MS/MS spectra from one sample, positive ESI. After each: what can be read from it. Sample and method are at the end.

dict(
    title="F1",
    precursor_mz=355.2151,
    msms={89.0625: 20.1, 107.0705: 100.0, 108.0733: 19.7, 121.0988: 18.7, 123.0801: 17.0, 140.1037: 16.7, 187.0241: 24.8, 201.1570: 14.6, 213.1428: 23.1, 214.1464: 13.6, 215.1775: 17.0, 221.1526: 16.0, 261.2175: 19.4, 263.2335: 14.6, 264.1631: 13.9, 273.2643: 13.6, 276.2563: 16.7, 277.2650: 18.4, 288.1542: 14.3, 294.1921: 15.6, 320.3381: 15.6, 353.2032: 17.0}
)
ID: Best ion formula, uncertain: C16H35O6S+. This scan alone may not settle the call. Some main peaks are unassigned, so the spectrum may be mixed. Elutes at 372 s.

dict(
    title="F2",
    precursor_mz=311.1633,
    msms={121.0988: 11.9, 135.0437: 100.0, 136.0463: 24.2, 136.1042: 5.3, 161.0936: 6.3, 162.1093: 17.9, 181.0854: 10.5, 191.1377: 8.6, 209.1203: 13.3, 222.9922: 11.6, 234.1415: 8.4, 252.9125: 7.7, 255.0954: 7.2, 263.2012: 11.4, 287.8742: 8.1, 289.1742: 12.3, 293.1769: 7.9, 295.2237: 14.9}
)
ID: Likely formula C20H22O3 ([M+H]+, ion C20H23O3+). Elutes at 372 s.

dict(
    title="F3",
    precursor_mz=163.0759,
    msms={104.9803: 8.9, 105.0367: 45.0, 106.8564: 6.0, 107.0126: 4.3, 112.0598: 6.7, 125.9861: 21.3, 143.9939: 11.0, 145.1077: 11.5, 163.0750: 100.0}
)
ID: Composition C10H11O2+; not identified further. This scan alone may not settle the call. Elutes at 376 s.

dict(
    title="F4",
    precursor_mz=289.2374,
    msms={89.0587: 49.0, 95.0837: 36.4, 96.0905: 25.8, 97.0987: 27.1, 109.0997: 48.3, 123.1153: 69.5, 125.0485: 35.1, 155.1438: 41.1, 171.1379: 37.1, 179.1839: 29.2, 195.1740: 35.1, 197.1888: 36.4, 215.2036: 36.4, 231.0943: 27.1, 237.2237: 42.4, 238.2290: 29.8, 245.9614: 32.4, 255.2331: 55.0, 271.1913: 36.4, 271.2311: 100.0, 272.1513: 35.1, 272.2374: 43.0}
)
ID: Best ion formula, uncertain: C16H33O4+. Elutes at 377 s.

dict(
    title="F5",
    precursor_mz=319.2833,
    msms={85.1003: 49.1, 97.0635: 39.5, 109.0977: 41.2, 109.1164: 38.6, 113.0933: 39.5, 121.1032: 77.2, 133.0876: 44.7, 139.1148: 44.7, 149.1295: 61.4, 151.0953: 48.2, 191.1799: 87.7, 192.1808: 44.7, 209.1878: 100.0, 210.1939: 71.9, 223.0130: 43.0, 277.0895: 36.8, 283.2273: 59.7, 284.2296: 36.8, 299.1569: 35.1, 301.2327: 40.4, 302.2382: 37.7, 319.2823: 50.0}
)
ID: Best ion formula, uncertain: C18H39O4+. This scan alone may not settle the call. Some main peaks are unassigned, so the spectrum may be mixed. Elutes at 378 s.

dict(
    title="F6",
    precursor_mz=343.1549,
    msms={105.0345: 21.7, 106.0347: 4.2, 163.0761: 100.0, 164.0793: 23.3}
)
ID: Likely formula C20H22O5 ([M+H]+, ion C20H23O5+). This scan alone may not settle the call. Elutes at 379 s.
Peak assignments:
- 105.0345 C7H5O+
- 163.0761 C10H11O2+
Possible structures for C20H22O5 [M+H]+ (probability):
- Di(propylene glycol) dibenzoate, CC(COCC(C)OC(=O)c1ccccc1)OC(=O)c1ccccc1, p=0.35
- 2-(2-benzoyloxypropoxy)propyl benzoate, CC(COC(=O)c1ccccc1)OCC(C)OC(=O)c1ccccc1, p=0.19
- 3-(3-benzoyloxypropoxy)propyl benzoate, O=C(OCCCOCCCOC(=O)c1ccccc1)c1ccccc1, p=0.12
- 3-(2-benzoyloxypropoxy)propyl benzoate, CC(COCCCOC(=O)c1ccccc1)OC(=O)c1ccccc1, p=0.03
- not listed, p=0.31

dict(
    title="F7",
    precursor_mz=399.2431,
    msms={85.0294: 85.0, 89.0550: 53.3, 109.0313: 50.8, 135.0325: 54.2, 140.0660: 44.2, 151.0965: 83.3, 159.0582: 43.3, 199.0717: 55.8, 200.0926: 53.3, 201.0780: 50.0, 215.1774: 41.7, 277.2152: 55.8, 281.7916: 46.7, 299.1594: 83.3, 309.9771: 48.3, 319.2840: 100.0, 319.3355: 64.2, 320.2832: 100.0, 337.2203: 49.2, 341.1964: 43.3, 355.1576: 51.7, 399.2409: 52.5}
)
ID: Best ion formula, uncertain: C18H39O7S+. This scan alone may not settle the call. Some main peaks are unassigned, so the spectrum may be mixed. Elutes at 379 s.

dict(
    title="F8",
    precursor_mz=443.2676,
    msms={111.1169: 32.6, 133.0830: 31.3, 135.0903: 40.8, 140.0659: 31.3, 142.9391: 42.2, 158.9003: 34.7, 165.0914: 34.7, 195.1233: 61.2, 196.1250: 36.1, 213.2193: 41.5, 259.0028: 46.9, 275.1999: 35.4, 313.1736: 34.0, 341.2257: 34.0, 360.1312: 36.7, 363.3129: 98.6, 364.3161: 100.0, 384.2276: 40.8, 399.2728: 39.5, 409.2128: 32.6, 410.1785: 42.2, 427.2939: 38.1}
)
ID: Best ion formula, uncertain: C20H43O8S+. This scan alone may not settle the call. Some main peaks are unassigned, so the spectrum may be mixed. Elutes at 381 s.

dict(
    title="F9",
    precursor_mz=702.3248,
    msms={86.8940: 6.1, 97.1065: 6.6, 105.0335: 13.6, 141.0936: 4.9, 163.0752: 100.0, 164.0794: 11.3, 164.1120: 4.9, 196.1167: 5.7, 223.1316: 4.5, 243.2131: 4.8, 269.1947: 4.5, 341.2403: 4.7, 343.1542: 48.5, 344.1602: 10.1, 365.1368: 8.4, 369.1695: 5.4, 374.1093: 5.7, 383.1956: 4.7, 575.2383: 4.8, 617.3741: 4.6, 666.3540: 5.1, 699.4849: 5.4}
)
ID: Tentatively Di(propylene glycol) dibenzoate, CC(COCC(C)OC(=O)c1ccccc1)OC(=O)c1ccccc1 or a related isomer (C20H22O5, [2M+NH4]+). Another ion of the same compound would help confirm this. Elutes at 382 s.
Peak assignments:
- 105.0335 C7H5O+
- 163.0752 C10H11O2+
- 196.1167 C7H18NO5+
- 223.1316 C13H19O3+
- 343.1542 C20H23O5+
- 365.1368 C22H21O5+
- 369.1695 C22H25O5+
- 374.1093 C15H20NO10+
- 575.2383 C37H35O6+

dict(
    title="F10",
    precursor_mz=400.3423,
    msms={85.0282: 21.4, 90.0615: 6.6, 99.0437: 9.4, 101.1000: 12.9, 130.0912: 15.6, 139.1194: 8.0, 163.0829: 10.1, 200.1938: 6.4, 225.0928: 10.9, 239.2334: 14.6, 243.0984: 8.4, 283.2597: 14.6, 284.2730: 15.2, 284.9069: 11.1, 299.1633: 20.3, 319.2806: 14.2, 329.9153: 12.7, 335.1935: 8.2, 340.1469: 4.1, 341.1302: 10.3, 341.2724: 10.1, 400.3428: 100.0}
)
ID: Best ion formula, uncertain: C23H46NO4+. Elutes at 382 s.

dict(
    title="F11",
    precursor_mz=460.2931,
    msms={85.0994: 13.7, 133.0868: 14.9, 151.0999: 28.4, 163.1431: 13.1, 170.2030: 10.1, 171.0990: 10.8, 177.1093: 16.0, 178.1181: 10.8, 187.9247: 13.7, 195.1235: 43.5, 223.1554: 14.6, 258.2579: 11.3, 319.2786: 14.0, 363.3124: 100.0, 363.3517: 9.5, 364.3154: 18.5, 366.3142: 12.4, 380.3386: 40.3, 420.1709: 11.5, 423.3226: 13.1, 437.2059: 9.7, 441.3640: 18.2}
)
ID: Composition C20H46NO8S+; not identified further. Class: Organic sulfuric acids and derivatives. This scan alone may not settle the call. Elutes at 383 s.
Peak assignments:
- 133.0868 C6H13O3+
- 195.1235 C8H19O5+
- 223.1554 C10H23O5+
- 363.3124 C20H43O5+ loss of H3NO3S

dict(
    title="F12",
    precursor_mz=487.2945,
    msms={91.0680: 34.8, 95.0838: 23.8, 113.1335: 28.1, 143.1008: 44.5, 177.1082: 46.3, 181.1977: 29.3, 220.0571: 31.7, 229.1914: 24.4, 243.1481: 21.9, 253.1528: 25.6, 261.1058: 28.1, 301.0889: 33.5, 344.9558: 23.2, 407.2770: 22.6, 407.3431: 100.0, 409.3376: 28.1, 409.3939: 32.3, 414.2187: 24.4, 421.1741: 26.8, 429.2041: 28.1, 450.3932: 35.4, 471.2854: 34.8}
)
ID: Best ion formula, uncertain: C22H47O9S+. Another ion of the same compound would help confirm this. Some main peaks are unassigned, so the spectrum may be mixed. Elutes at 386 s.

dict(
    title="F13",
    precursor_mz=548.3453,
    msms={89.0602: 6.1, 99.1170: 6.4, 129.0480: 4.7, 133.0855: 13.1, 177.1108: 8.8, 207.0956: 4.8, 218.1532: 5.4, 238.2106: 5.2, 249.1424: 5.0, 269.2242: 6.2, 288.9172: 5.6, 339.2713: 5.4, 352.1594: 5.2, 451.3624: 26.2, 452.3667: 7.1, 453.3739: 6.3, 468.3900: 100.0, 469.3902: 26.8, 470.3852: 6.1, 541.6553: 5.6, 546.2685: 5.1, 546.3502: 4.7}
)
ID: Best ion formula, uncertain: C24H54NO10S+. This scan alone may not settle the call. Elutes at 387 s.

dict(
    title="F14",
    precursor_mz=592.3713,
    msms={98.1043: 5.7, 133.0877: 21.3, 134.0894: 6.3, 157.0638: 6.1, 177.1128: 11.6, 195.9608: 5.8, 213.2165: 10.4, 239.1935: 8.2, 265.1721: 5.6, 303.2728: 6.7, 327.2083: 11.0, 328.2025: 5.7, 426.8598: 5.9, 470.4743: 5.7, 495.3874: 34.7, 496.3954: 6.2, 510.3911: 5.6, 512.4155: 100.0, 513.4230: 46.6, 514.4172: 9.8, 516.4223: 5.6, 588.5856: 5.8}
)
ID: Best ion formula, uncertain: C26H58NO11S+. This scan alone may not settle the call. Elutes at 389 s.

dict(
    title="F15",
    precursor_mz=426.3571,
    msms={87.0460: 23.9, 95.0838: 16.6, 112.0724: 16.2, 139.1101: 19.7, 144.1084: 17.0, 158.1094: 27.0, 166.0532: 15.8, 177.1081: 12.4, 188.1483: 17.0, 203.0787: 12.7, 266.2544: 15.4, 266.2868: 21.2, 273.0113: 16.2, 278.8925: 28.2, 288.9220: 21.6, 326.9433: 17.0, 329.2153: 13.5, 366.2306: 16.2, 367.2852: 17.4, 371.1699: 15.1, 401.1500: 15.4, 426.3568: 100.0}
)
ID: Best ion formula, uncertain: C25H48NO4+. This scan alone may not settle the call. Some main peaks are unassigned, so the spectrum may be mixed. Elutes at 389 s.

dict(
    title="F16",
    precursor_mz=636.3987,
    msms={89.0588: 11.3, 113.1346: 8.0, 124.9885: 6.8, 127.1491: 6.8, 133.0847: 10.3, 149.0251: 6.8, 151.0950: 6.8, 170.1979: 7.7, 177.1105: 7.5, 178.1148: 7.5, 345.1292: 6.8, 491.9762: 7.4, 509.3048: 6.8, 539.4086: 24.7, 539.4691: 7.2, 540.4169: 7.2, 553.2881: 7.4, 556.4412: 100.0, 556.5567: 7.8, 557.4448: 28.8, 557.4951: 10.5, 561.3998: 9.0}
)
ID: Best ion formula, uncertain: C28H62NO12S+. This scan alone may not settle the call. Elutes at 390 s.

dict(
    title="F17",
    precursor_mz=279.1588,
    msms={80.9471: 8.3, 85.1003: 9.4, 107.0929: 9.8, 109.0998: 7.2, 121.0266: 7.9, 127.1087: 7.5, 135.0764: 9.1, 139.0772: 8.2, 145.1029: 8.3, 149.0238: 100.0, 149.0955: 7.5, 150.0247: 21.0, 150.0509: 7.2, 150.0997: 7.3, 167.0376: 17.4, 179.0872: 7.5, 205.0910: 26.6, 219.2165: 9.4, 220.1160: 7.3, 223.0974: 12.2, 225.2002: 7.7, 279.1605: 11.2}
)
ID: Likely formula C16H22O4 ([M+H]+, ion C16H23O4+). Class: Benzene and substituted derivatives. Elutes at 390 s.
Peak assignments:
- 85.1003 C6H13+
- 109.0998 C8H13+
- 149.0238 C8H5O3+
- 149.0955 C10H13O+
- 223.0974 C12H15O4+ loss of C4H8
- 279.1605 precursor
Possible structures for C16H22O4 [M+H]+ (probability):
- Dibutyl phthalate, CCCCOC(=O)c1ccccc1C(=O)OCCCC, p=0.06
- Diisobutyl phthalate, CC(C)COC(=O)c1ccccc1C(=O)OCC(C)C, p=0.05
- Dibutyl terephthalate, CCCCOC(=O)c1ccc(C(=O)OCCCC)cc1, p=0.04
- not listed, p=0.85

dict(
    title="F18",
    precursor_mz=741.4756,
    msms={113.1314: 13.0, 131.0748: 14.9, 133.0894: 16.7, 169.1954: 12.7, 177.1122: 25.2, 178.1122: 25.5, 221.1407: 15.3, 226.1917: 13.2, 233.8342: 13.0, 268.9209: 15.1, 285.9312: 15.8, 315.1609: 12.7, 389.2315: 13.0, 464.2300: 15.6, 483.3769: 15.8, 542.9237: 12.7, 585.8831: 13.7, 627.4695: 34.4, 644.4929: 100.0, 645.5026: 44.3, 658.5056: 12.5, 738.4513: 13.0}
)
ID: By mass alone: 169.1954 C12H25+, 113.1314 C8H17+. Elutes at 393 s.

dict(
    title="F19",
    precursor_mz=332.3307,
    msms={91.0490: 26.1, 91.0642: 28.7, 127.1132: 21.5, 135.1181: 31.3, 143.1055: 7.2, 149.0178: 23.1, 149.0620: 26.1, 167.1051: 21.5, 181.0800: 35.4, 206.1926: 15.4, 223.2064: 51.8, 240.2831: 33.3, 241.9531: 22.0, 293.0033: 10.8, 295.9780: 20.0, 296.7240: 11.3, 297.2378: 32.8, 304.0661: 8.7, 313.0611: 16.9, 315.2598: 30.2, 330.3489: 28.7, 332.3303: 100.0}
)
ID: Best ion formula, uncertain: C23H42N+. This scan alone may not settle the call. Some main peaks are unassigned, so the spectrum may be mixed. Elutes at 395 s.

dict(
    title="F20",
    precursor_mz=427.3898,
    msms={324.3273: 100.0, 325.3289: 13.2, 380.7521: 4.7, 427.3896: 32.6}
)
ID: Best ion formula, uncertain: C25H51N2O3+. Elutes at 396 s.
Peak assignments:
- 324.3273 C21H42NO+
- 427.3896 precursor
Possible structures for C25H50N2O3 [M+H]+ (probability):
- carboxymethyl-dimethyl-[3-(octadecanoylamino)propyl]azanium, CCCCCCCCCCCCCCCCCC(=O)NCCC[N+](C)(C)CC(=O)[O-], p=0.38
- CC(C)CCCCCCCCCCCCCCC(=O)NCCC[N+](C)(C)CC(=O)[O-], p=0.03
- not listed, p=0.59

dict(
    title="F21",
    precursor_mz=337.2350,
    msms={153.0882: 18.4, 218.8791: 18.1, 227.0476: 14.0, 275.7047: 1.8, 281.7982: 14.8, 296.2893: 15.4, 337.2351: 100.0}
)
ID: Composition C18H34NaO4+; not identified further. Another ion of the same compound would help confirm this. Elutes at 398 s.

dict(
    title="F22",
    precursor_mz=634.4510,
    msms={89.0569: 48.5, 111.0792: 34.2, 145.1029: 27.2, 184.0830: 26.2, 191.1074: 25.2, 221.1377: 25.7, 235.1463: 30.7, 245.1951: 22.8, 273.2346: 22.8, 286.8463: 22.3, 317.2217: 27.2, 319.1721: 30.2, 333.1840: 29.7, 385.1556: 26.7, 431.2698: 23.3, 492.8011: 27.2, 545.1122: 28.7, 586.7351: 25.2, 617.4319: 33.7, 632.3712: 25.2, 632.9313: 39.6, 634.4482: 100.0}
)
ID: Composition C33H64NO10+; not identified further. This scan alone may not settle the call. Elutes at 399 s.

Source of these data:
Organism: Homo sapiens
Mass spectrometer: maXis
Material: skin swab, Face
Method: C18 positive ESI, maXis Q-TOF
Treatment: personal products resumed
Clinical group: healthy
Time: week 9
Dataset: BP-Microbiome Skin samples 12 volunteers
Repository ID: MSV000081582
